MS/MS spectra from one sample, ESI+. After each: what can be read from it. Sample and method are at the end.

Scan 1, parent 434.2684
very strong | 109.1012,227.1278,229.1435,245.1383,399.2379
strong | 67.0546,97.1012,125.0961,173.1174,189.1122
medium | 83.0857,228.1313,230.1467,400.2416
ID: Fragments with one fitting formula: 173.1174 C9H17O3+, 125.0961 C8H13O+, 109.1012 C8H13+, 97.1012 C7H13+, 83.0857 C6H11+, 67.0546 C5H7+. Formula: undetermined. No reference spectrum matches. tR 250 s.

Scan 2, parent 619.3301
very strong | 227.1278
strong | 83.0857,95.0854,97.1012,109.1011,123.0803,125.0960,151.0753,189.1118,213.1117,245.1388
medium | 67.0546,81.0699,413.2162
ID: Tentative composition C30H51O13+. This scan alone may not settle the call. (p = 0.56). tR 262 s.
Peaks: m/z 67.0546 C5H7+; m/z 81.0699 C6H9+; m/z 83.0857 C6H11+; m/z 95.0854 C7H11+; m/z 97.1012 C7H13+; m/z 109.1011 C8H13+; m/z 123.0803 C8H11O+; m/z 125.0960 C8H13O+; m/z 151.0753 C9H11O2+; m/z 189.1118 C9H17O4+; m/z 213.1117 C11H17O4+; m/z 227.1278 C12H19O4+; m/z 245.1388 C12H21O5+; m/z 413.2162 C21H33O8+

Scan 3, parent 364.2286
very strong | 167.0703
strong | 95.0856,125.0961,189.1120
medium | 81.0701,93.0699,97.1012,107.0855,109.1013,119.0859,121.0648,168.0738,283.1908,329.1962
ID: Fragments with one fitting formula: 125.0961 C8H13O+, 121.0648 C8H9O+, 119.0859 C9H11+, 109.1013 C8H13+, 107.0855 C8H11+, 97.1012 C7H13+, 95.0856 C7H11+, 93.0699 C7H9+, 81.0701 C6H9+. Formula: undetermined. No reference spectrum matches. tR 250 s.

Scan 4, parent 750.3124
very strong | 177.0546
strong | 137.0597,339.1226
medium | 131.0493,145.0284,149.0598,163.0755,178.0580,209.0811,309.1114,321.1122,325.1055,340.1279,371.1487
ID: Tentative composition C40H48NO13+. (p = 0.60). tR 252 s.
Peaks: m/z 131.0493 C9H7O+; m/z 137.0597 C8H9O2+; m/z 145.0284 C9H5O2+; m/z 149.0598 C9H9O2+; m/z 163.0755 C10H11O2+; m/z 177.0546 C10H9O3+; m/z 209.0811 C11H13O4+; m/z 309.1114 C19H17O4+; m/z 321.1122 C20H17O4+; m/z 325.1055 C19H17O5+; m/z 339.1226 C20H19O5+; m/z 371.1487 C21H23O6+

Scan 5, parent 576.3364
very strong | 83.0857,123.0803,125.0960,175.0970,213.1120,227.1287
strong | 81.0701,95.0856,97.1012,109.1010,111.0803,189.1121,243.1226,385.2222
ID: Tentative composition C28H50NO11+. (p = 0.56). tR 267 s.
Peaks: m/z 81.0701 C6H9+; m/z 83.0857 C6H11+; m/z 95.0856 C7H11+; m/z 97.1012 C7H13+; m/z 109.1010 C8H13+; m/z 111.0803 C7H11O+; m/z 123.0803 C8H11O+; m/z 125.0960 C8H13O+; m/z 175.0970 C8H15O4+; m/z 189.1121 C9H17O4+; m/z 213.1120 C11H17O4+; m/z 227.1287 C12H19O4+; m/z 243.1226 C12H19O5+; m/z 385.2222 C20H33O7+

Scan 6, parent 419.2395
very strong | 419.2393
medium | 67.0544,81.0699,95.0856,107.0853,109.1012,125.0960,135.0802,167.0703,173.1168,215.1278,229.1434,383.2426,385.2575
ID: Tentative composition C22H36NaO6+. Another ion of the same compound would help confirm this. (p = 0.54). tR 263 s.
Peaks: m/z 67.0544 C5H7+; m/z 81.0699 C6H9+; m/z 95.0856 C7H11+; m/z 107.0853 C8H11+; m/z 109.1012 C8H13+; m/z 125.0960 C8H13O+; m/z 135.0802 C9H11O+; m/z 167.0703 C9H11O3+; m/z 173.1168 C9H17O3+; m/z 215.1278 C11H19O4+; m/z 229.1434 C12H21O4+; m/z 383.2426 C21H35O6+ (CHNa lost); m/z 419.2393 precursor

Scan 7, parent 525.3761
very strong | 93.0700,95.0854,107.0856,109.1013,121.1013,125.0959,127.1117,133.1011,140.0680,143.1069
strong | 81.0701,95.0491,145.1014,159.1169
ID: C30H53O7+; most likely C30H52O7 as [M+H]+. No structure assigned. Class: Prenol lipids. (p = 0.90). tR 271 s.
Peaks: m/z 81.0701 C6H9+; m/z 93.0700 C7H9+; m/z 95.0491 C6H7O+; m/z 95.0854 C7H11+; m/z 107.0856 C8H11+; m/z 109.1013 C8H13+; m/z 121.1013 C9H13+; m/z 125.0959 C8H13O+; m/z 127.1117 C8H15O+; m/z 133.1011 C10H13+; m/z 143.1069 C8H15O2+; m/z 145.1014 C11H13+; m/z 159.1169 C12H15+

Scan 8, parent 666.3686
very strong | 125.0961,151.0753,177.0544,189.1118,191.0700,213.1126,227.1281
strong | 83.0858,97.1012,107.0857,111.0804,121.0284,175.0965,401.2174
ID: Tentative composition C31H56NO14+. (p = 0.79). tR 257 s.
Peaks: m/z 83.0858 C6H11+; m/z 97.1012 C7H13+; m/z 107.0857 C8H11+; m/z 111.0804 C7H11O+; m/z 121.0284 C7H5O2+; m/z 125.0961 C8H13O+; m/z 151.0753 C9H11O2+; m/z 175.0965 C8H15O4+; m/z 177.0544 C10H9O3+; m/z 189.1118 C9H17O4+; m/z 191.0700 C11H11O3+; m/z 213.1126 C11H17O4+; m/z 227.1281 C12H19O4+; m/z 401.2174 C20H33O8+

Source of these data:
Sample origin: Mus musculus
Instrument: Q Exactive
Preparation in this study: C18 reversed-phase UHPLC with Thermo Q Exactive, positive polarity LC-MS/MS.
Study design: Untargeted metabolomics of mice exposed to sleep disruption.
Strain: C57BL/6N
Method: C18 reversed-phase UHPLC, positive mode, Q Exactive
Treatment: sleep disruption (group not specified)
Data set: ONR MouseStudy
Keywords: Sleep disruption
Repository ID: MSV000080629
